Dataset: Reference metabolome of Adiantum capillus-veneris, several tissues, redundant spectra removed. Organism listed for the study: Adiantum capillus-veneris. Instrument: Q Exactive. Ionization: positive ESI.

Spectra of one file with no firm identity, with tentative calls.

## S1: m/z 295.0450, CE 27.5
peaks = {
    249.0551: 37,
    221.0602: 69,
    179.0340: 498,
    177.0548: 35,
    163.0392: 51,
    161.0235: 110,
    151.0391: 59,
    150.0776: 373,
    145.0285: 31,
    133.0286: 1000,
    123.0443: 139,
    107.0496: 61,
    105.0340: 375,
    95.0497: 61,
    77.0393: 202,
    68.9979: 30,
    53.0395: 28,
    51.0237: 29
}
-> Likely formula C13H10O8 ([M+H]+, ion C13H11O8+). Confidence 0.87.
Annotated peaks: 179.0340 C9H7O4+ | 163.0392 C9H7O3+ | 161.0235 C9H5O3+ | 151.0391 C8H7O3+ | 133.0286 C8H5O2+ | 123.0443 C7H7O2+ | 107.0496 C7H7O+ | 105.0340 C7H5O+ | 95.0497 C6H7O+ | 77.0393 C6H5+

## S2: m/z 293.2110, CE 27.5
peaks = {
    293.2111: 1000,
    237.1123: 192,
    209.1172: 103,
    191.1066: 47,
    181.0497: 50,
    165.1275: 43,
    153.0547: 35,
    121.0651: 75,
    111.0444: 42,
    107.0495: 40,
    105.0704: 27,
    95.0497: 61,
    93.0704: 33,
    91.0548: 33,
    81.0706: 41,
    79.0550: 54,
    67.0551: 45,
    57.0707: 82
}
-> Ion formula C18H29O3+; adduct and structure open. Confidence 1.00.
Annotated peaks: 293.2111 C18H29O3+ (precursor) | 209.1172 C12H17O3+ (loss of C6H12) | 191.1066 C12H15O2+ | 165.1275 C11H17O+ | 153.0547 C8H9O3+ | 121.0651 C8H9O+ | 111.0444 C6H7O2+ | 107.0495 C7H7O+ | 105.0704 C8H9+ | 95.0497 C6H7O+ | 93.0704 C7H9+ | 91.0548 C7H7+ | 81.0706 C6H9+ | 79.0550 C6H7+ | 67.0551 C5H7+ | 57.0707 C4H9+

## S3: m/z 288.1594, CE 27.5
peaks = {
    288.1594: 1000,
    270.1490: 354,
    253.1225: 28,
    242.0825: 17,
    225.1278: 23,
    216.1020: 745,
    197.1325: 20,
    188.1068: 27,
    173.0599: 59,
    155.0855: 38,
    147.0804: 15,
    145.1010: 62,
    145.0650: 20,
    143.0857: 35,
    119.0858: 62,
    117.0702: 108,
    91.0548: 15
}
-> [M+H]+ of C17H21NO3; a weak lead is Cc1ccc(C)c(C2=C(O)C3(CCC(O)CC3)NC2=O)c1 or something close to it. Likely class: Benzene and substituted derivatives. Confidence 0.50.
Annotated peaks: 288.1594 C17H22NO3+ (precursor) | 270.1490 C17H20NO2+ (loss of H2O) | 216.1020 C13H14NO2+ (loss of C4H8O) | 173.0599 C11H9O2+ | 155.0855 C12H11+ | 145.1010 C11H13+ | 143.0857 C11H11+ | 119.0858 C9H11+ | 117.0702 C9H9+
Possible structures for C17H21NO3 [M+H]+ (probability): Cc1ccc(C)c(C2=C(O)C3(CCC(O)CC3)NC2=O)c1: 0.41 | Cc1ccc(C2=C(O)C3(CCC(O)CC3)NC2=O)c(C)c1: 0.08 | something else: 0.51

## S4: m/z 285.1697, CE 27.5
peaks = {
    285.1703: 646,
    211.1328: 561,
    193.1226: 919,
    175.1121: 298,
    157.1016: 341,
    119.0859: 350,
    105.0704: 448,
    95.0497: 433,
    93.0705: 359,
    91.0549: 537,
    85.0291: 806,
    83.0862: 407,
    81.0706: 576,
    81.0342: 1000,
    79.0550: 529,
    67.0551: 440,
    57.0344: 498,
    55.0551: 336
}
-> Likely formula C15H24O5 ([M+H]+, ion C15H25O5+). Likely class: Fatty Acyls. Confidence 0.73.
Annotated peaks: 285.1703 C15H25O5+ (precursor) | 211.1328 C12H19O3+ (loss of C3H6O2) | 193.1226 C12H17O2+ (loss of C3H8O3) | 175.1121 C12H15O+ | 157.1016 C12H13+ | 119.0859 C9H11+ | 105.0704 C8H9+ | 95.0497 C6H7O+ | 93.0705 C7H9+ | 91.0549 C7H7+ | 85.0291 C4H5O2+ | 83.0862 C6H11+ | 81.0706 C6H9+ | 81.0342 C5H5O+ | 79.0550 C6H7+ | 67.0551 C5H7+ | 57.0344 C3H5O+ | 55.0551 C4H7+
Possible structures for C15H24O5 [M+H]+ (probability): O=C(CCCCCCCc1ccco1)OCC(O)CO (in silico): 0.11 | CCC=CCC1C(=O)CCC1CC(=O)OCC(O)CO: 0.10 | something else: 0.79

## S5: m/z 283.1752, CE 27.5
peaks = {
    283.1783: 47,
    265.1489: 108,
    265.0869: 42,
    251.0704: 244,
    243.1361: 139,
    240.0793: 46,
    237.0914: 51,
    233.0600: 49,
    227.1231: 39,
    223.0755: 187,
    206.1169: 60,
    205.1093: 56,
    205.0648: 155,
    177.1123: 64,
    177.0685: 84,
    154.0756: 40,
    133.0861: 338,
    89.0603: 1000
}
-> [M+H]+ of C12H26O7; best candidate, uncertain: Hexaethylene glycol, OCCOCCOCCOCCOCCOCCO. Confidence 0.58.
Annotated peaks: 283.1783 C12H27O7+ (precursor) | 177.1123 C8H17O4+ | 133.0861 C6H13O3+ | 89.0603 C4H9O2+
Possible structures for C12H26O7 [M+H]+ (probability): Hexaethylene glycol, OCCOCCOCCOCCOCCOCCO: 0.58 | something else: 0.42

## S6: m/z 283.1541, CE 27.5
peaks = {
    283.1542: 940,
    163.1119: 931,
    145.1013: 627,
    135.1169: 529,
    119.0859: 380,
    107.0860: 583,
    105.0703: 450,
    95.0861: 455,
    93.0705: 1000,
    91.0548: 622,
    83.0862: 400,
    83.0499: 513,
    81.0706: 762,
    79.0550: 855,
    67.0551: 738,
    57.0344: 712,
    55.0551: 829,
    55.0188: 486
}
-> Likely formula C15H22O5 ([M+H]+, ion C15H23O5+). Confidence 0.81.
Annotated peaks: 283.1542 C15H23O5+ (precursor) | 163.1119 C11H15O+ | 145.1013 C11H13+ | 135.1169 C10H15+ | 119.0859 C9H11+ | 107.0860 C8H11+ | 105.0703 C8H9+ | 95.0861 C7H11+ | 93.0705 C7H9+ | 91.0548 C7H7+ | 83.0862 C6H11+ | 83.0499 C5H7O+ | 81.0706 C6H9+ | 79.0550 C6H7+ | 67.0551 C5H7+ | 57.0344 C3H5O+ | 55.0551 C4H7+ | 55.0188 C3H3O+

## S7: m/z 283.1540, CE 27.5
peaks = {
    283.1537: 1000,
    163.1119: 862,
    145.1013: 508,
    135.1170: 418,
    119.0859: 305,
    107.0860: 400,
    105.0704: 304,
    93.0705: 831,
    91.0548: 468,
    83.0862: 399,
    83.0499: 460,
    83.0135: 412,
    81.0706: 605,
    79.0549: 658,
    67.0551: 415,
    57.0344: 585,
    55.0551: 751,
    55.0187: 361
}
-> Likely formula C15H22O5 ([M+H]+, ion C15H23O5+). Confidence 0.81.
Annotated peaks: 283.1537 C15H23O5+ (precursor) | 163.1119 C11H15O+ | 145.1013 C11H13+ | 135.1170 C10H15+ | 119.0859 C9H11+ | 107.0860 C8H11+ | 105.0704 C8H9+ | 93.0705 C7H9+ | 91.0548 C7H7+ | 83.0862 C6H11+ | 83.0499 C5H7O+ | 83.0135 C4H3O2+ | 81.0706 C6H9+ | 79.0549 C6H7+ | 67.0551 C5H7+ | 57.0344 C3H5O+ | 55.0551 C4H7+ | 55.0187 C3H3O+

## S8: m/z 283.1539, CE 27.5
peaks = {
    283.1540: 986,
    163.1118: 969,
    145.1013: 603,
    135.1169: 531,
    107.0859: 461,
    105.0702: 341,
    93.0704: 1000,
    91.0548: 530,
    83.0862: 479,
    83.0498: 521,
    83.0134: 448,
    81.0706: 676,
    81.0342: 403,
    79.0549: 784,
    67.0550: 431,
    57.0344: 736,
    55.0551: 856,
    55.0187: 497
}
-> Likely formula C15H22O5 ([M+H]+, ion C15H23O5+). Confidence 0.81.
Annotated peaks: 283.1540 C15H23O5+ (precursor) | 163.1118 C11H15O+ | 145.1013 C11H13+ | 135.1169 C10H15+ | 107.0859 C8H11+ | 105.0702 C8H9+ | 93.0704 C7H9+ | 91.0548 C7H7+ | 83.0862 C6H11+ | 83.0498 C5H7O+ | 83.0134 C4H3O2+ | 81.0706 C6H9+ | 81.0342 C5H5O+ | 79.0549 C6H7+ | 67.0550 C5H7+ | 57.0344 C3H5O+ | 55.0551 C4H7+ | 55.0187 C3H3O+

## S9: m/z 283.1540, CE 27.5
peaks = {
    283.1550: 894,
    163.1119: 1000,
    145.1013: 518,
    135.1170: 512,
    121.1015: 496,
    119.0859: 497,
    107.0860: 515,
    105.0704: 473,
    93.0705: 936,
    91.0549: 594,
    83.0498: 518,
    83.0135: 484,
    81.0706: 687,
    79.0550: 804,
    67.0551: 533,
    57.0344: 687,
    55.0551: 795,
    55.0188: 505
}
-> Likely formula C15H22O5 ([M+H]+, ion C15H23O5+). Confidence 0.81.
Annotated peaks: 283.1550 C15H23O5+ (precursor) | 163.1119 C11H15O+ | 145.1013 C11H13+ | 135.1170 C10H15+ | 121.1015 C9H13+ | 119.0859 C9H11+ | 107.0860 C8H11+ | 105.0704 C8H9+ | 93.0705 C7H9+ | 91.0549 C7H7+ | 83.0498 C5H7O+ | 83.0135 C4H3O2+ | 81.0706 C6H9+ | 79.0550 C6H7+ | 67.0551 C5H7+ | 57.0344 C3H5O+ | 55.0551 C4H7+ | 55.0188 C3H3O+

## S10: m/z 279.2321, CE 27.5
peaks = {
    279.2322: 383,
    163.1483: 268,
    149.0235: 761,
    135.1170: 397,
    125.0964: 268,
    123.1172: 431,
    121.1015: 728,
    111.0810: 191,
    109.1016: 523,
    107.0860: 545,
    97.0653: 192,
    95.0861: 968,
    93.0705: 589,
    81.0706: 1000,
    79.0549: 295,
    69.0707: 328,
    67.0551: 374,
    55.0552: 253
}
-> A weak lead: FA 18:2;O, C18H32O3, [M+H-H2O]+. Confidence 0.54.
Annotated peaks: 279.2322 C18H31O2+ (precursor) | 163.1483 C12H19+ | 135.1170 C10H15+ | 125.0964 C8H13O+ | 123.1172 C9H15+ | 121.1015 C9H13+ | 111.0810 C7H11O+ | 109.1016 C8H13+ | 107.0860 C8H11+ | 97.0653 C6H9O+ | 95.0861 C7H11+ | 93.0705 C7H9+ | 81.0706 C6H9+ | 79.0549 C6H7+ | 69.0707 C5H9+ | 67.0551 C5H7+ | 55.0552 C4H7+

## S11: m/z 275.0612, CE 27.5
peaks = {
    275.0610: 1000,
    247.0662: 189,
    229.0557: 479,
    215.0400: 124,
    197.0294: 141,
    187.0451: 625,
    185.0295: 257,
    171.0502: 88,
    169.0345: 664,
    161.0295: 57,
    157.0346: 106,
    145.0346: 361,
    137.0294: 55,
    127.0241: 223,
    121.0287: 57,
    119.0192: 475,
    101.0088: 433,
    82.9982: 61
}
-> Precursor loses CO to 247.0662, CH2O2 to 229.0557, C2H4O2 to 215.0400. Formula: undetermined. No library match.

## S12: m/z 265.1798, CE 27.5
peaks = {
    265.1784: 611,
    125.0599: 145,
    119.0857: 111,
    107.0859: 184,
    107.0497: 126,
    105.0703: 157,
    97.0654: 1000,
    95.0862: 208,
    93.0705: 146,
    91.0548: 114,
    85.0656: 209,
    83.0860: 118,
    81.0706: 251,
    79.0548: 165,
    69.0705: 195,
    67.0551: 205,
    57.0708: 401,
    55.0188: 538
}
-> By mass alone: 125.0599 C7H9O2+, 119.0857 C9H11+, 107.0859 C8H11+, 107.0497 C7H7O+, 105.0703 C8H9+, 97.0654 C6H9O+, 95.0862 C7H11+, 93.0705 C7H9+, 91.0548 C7H7+, 83.0860 C6H11+, 79.0548 C6H7+, 69.0705 C5H9+. Formula: undetermined. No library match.

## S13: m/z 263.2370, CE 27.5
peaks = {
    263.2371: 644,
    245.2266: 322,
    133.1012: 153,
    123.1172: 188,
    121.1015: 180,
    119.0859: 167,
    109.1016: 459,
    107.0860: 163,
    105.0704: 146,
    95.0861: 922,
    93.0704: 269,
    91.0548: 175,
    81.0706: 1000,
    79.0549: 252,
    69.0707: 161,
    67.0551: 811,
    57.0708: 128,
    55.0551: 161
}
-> Ion formula C18H31O+; adduct and structure open. Likely class: Fatty Acyls. Confidence 1.00.
Annotated peaks: 263.2371 C18H31O+ (precursor) | 245.2266 C18H29+ (loss of H2O) | 133.1012 C10H13+ | 123.1172 C9H15+ | 121.1015 C9H13+ | 119.0859 C9H11+ | 109.1016 C8H13+ | 107.0860 C8H11+ | 105.0704 C8H9+ | 95.0861 C7H11+ | 93.0704 C7H9+ | 91.0548 C7H7+ | 81.0706 C6H9+ | 79.0549 C6H7+ | 69.0707 C5H9+ | 67.0551 C5H7+ | 57.0708 C4H9+ | 55.0551 C4H7+

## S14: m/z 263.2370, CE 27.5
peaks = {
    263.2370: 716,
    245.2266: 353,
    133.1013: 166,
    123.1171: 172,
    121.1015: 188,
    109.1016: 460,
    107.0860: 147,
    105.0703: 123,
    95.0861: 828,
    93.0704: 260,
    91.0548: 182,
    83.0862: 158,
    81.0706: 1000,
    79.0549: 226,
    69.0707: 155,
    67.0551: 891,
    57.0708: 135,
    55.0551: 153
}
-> Ion formula C18H31O+; adduct and structure open. Confidence 1.00.
Annotated peaks: 263.2370 C18H31O+ (precursor) | 245.2266 C18H29+ (loss of H2O) | 133.1013 C10H13+ | 123.1171 C9H15+ | 121.1015 C9H13+ | 109.1016 C8H13+ | 107.0860 C8H11+ | 105.0703 C8H9+ | 95.0861 C7H11+ | 93.0704 C7H9+ | 91.0548 C7H7+ | 83.0862 C6H11+ | 81.0706 C6H9+ | 79.0549 C6H7+ | 69.0707 C5H9+ | 67.0551 C5H7+ | 57.0708 C4H9+ | 55.0551 C4H7+

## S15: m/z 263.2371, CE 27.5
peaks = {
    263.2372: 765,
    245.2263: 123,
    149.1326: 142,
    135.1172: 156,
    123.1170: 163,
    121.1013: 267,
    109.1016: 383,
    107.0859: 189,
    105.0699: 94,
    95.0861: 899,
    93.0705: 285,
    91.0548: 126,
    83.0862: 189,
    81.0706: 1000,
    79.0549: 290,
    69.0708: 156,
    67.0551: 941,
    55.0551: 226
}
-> Ion formula C18H31O+; adduct and structure open. Confidence 1.00.
Annotated peaks: 263.2372 C18H31O+ (precursor) | 245.2263 C18H29+ (loss of H2O) | 149.1326 C11H17+ | 135.1172 C10H15+ | 123.1170 C9H15+ | 121.1013 C9H13+ | 109.1016 C8H13+ | 107.0859 C8H11+ | 105.0699 C8H9+ | 95.0861 C7H11+ | 93.0705 C7H9+ | 91.0548 C7H7+ | 83.0862 C6H11+ | 81.0706 C6H9+ | 79.0549 C6H7+ | 69.0708 C5H9+ | 67.0551 C5H7+ | 55.0551 C4H7+

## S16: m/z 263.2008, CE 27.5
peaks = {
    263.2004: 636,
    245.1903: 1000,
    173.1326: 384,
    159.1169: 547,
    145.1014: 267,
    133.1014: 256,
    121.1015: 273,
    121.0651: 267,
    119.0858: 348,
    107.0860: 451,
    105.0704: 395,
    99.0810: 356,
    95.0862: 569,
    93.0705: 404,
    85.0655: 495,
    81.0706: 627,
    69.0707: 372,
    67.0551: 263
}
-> A weak lead: FA 17:3;O, C17H28O3, [M+H-H2O]+. Confidence 0.53.
Annotated peaks: 263.2004 C17H27O2+ (precursor) | 245.1903 C17H25O+ (loss of H2O) | 173.1326 C13H17+ (loss of C4H10O2) | 159.1169 C12H15+ | 145.1014 C11H13+ | 133.1014 C10H13+ | 121.1015 C9H13+ | 121.0651 C8H9O+ | 119.0858 C9H11+ | 107.0860 C8H11+ | 105.0704 C8H9+ | 99.0810 C6H11O+ | 95.0862 C7H11+ | 93.0705 C7H9+ | 85.0655 C5H9O+ | 81.0706 C6H9+ | 69.0707 C5H9+ | 67.0551 C5H7+

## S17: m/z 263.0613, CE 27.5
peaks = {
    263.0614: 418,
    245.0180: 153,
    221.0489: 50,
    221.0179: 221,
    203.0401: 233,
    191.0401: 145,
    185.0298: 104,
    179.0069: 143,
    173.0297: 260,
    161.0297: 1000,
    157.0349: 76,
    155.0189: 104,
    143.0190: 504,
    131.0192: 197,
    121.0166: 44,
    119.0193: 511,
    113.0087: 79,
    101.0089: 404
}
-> Precursor loses C2H4O2 to 203.0401, C5H8O4 to 131.0192, C6H10O5 to 101.0089. Formula: undetermined. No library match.

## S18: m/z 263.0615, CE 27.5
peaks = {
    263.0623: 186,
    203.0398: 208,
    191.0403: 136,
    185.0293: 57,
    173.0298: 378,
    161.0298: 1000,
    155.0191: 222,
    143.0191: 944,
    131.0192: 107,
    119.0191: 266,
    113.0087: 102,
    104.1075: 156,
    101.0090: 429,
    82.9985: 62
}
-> Precursor loses C2H4O2 to 203.0398, C5H8O4 to 131.0192, C6H10O5 to 101.0090. Formula: undetermined. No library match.

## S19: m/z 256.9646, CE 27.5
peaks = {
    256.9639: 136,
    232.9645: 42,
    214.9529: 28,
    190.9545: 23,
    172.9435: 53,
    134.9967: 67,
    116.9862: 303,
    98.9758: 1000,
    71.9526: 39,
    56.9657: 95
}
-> Likely inorganic or metal-containing ion. Confidence 0.80.

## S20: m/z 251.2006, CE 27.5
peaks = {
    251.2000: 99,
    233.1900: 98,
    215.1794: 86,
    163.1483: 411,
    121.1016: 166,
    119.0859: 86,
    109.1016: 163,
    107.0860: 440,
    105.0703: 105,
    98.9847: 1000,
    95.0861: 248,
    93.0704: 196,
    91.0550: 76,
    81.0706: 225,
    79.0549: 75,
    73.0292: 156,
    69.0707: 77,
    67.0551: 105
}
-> Ion formula C16H27O2+; adduct and structure open. Confidence 1.00.
Annotated peaks: 251.2000 C16H27O2+ (precursor) | 233.1900 C16H25O+ (loss of H2O) | 215.1794 C16H23+ (loss of 2 H2O) | 163.1483 C12H19+ (loss of C4H8O2) | 121.1016 C9H13+ | 119.0859 C9H11+ | 109.1016 C8H13+ | 107.0860 C8H11+ | 105.0703 C8H9+ | 95.0861 C7H11+ | 93.0704 C7H9+ | 91.0550 C7H7+ | 81.0706 C6H9+ | 79.0549 C6H7+ | 73.0292 C3H5O2+ | 69.0707 C5H9+ | 67.0551 C5H7+

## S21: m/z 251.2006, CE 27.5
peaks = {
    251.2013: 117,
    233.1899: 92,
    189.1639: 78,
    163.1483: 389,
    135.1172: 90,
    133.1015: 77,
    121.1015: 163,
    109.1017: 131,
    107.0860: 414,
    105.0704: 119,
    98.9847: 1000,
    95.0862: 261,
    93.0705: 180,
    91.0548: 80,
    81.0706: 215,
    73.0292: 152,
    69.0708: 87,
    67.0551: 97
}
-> Ion formula C16H27O2+; adduct and structure open. Confidence 1.00.
Annotated peaks: 251.2013 C16H27O2+ (precursor) | 233.1899 C16H25O+ (loss of H2O) | 189.1639 C14H21+ (loss of C2H6O2) | 163.1483 C12H19+ (loss of C4H8O2) | 135.1172 C10H15+ | 133.1015 C10H13+ | 121.1015 C9H13+ | 109.1017 C8H13+ | 107.0860 C8H11+ | 105.0704 C8H9+ | 95.0862 C7H11+ | 93.0705 C7H9+ | 91.0548 C7H7+ | 81.0706 C6H9+ | 73.0292 C3H5O2+ | 69.0708 C5H9+ | 67.0551 C5H7+

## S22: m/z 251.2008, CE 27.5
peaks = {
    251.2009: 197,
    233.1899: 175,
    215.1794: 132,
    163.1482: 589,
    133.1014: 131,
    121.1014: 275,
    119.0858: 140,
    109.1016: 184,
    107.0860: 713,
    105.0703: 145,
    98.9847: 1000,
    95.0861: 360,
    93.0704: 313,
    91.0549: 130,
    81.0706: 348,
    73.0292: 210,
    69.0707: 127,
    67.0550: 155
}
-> Ion formula C16H27O2+; adduct and structure open. Confidence 1.00.
Annotated peaks: 251.2009 C16H27O2+ (precursor) | 233.1899 C16H25O+ (loss of H2O) | 215.1794 C16H23+ (loss of 2 H2O) | 163.1482 C12H19+ (loss of C4H8O2) | 133.1014 C10H13+ | 121.1014 C9H13+ | 119.0858 C9H11+ | 109.1016 C8H13+ | 107.0860 C8H11+ | 105.0703 C8H9+ | 95.0861 C7H11+ | 93.0704 C7H9+ | 91.0549 C7H7+ | 81.0706 C6H9+ | 73.0292 C3H5O2+ | 69.0707 C5H9+ | 67.0550 C5H7+

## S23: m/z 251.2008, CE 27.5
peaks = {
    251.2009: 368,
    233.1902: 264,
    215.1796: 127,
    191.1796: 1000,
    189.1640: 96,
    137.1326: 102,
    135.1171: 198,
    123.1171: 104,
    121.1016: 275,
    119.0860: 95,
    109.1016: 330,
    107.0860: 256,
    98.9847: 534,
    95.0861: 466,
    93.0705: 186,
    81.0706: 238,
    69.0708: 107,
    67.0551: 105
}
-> [M+H]+ of C16H26O2; best candidate, uncertain: Sclareolide, CC1(C)CCCC2(C)C1CCC1(C)OC(=O)CC12. Confidence 0.64.
Annotated peaks: 251.2009 C16H27O2+ (precursor) | 233.1902 C16H25O+ (loss of H2O) | 215.1796 C16H23+ (loss of 2 H2O) | 191.1796 C14H23+ (loss of C2H4O2) | 189.1640 C14H21+ (loss of C2H6O2) | 137.1326 C10H17+ | 135.1171 C10H15+ | 123.1171 C9H15+ | 121.1016 C9H13+ | 119.0860 C9H11+ | 109.1016 C8H13+ | 107.0860 C8H11+ | 95.0861 C7H11+ | 93.0705 C7H9+ | 81.0706 C6H9+ | 69.0708 C5H9+ | 67.0551 C5H7+
Possible structures for C16H26O2 [M+H]+ (probability): Sclareolide, CC1(C)CCCC2(C)C1CCC1(C)OC(=O)CC12: 0.64 | CC1CCC2C(C)(C)CCCC23OC(=O)CC13C: 0.07 | CC1CC2C(C)(C)CCCC2(C)C2CC(=O)OC12: 0.06 | CC1CCC2C(C)(C)CCCC23CC(=O)OC13C: 0.05 | CC1CCCC2(C)C1CCC(C)C21CCC(=O)O1: 0.03 | something else: 0.15

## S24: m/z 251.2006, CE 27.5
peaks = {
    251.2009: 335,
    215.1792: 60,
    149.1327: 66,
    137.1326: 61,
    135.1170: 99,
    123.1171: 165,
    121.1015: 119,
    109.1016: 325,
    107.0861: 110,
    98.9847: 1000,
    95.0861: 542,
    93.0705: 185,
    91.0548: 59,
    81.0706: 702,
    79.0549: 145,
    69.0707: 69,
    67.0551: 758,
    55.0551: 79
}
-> Ion formula C16H27O2+; adduct and structure open. Confidence 1.00.
Annotated peaks: 251.2009 C16H27O2+ (precursor) | 215.1792 C16H23+ (loss of 2 H2O) | 149.1327 C11H17+ | 137.1326 C10H17+ | 135.1170 C10H15+ | 123.1171 C9H15+ | 121.1015 C9H13+ | 109.1016 C8H13+ | 107.0861 C8H11+ | 95.0861 C7H11+ | 93.0705 C7H9+ | 91.0548 C7H7+ | 81.0706 C6H9+ | 79.0549 C6H7+ | 69.0707 C5H9+ | 67.0551 C5H7+ | 55.0551 C4H7+

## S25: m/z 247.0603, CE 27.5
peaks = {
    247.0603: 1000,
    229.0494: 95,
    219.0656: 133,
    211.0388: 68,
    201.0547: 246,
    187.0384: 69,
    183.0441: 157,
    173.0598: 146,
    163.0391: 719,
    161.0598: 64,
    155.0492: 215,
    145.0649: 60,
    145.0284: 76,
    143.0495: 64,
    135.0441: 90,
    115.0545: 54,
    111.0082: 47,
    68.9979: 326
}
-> [M+H]+ of C13H10O5; probably hispidin, O=c1cc(O)cc(C=Cc2ccc(O)c(O)c2)o1 or a near isomer. Confidence 0.86.
Annotated peaks: 247.0603 C13H11O5+ (precursor) | 229.0494 C13H9O4+ (loss of H2O) | 219.0656 C12H11O4+ (loss of CO) | 211.0388 C13H7O3+ (loss of 2 H2O) | 201.0547 C12H9O3+ (loss of CH2O2) | 183.0441 C12H7O2+ (loss of CH2O2 + H2O) | 173.0598 C11H9O2+ (loss of C2H2O3) | 163.0391 C9H7O3+ (loss of C4H4O2) | 161.0598 C10H9O2+ (loss of C3H2O3) | 155.0492 C11H7O+ (loss of C2H4O4) | 145.0649 C10H9O+ | 145.0284 C9H5O2+ | 143.0495 C10H7O+ | 135.0441 C8H7O2+ | 115.0545 C9H7+ | 111.0082 C5H3O3+ | 68.9979 C3HO2+
Possible structures for C13H10O5 [M+H]+ (probability): hispidin, O=c1cc(O)cc(C=Cc2ccc(O)c(O)c2)o1: 0.23 | 2-[(E)-2-(3,5-dihydroxyphenyl)ethenyl]-5-hydroxypyran-4-one, O=c1cc(C=Cc2cc(O)cc(O)c2)occ1O: 0.03 | something else: 0.74
